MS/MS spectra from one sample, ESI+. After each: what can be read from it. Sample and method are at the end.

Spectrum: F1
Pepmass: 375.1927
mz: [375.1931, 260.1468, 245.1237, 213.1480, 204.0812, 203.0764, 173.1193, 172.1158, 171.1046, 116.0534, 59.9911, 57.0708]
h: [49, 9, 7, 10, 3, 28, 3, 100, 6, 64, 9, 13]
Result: Fragments with one fitting formula: 57.0708 C4H9+. Ranked ion formulas (unconfirmed): C21H31N2S2+, score 0.10. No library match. Retention time: 41.4 min.

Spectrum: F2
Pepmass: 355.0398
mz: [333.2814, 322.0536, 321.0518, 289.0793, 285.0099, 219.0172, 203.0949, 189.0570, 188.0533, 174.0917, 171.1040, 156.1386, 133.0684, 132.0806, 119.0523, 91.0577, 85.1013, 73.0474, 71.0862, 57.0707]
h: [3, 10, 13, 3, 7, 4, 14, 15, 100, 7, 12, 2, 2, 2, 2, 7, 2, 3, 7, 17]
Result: Fragments with one fitting formula: 71.0862 C5H11+, 57.0707 C4H9+. No confident formula. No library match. Retention time: 41.4 min.

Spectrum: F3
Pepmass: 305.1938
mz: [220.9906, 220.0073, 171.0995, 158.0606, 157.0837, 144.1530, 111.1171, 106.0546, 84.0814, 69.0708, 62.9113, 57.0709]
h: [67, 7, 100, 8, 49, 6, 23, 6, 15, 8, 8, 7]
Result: Fragments with one fitting formula: 111.1171 C8H15+, 84.0814 C5H10N+, 69.0708 C5H9+, 57.0709 C4H9+. No confident formula. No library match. Retention time: 41.4 min.

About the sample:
Source given for the study: environmental samples
Method: amino acid targeted analysis
Material: fracking fluid
Data set: MetFish: A Metabolomics Platform for Studying Microbial Communities in Chemically Extreme Environments
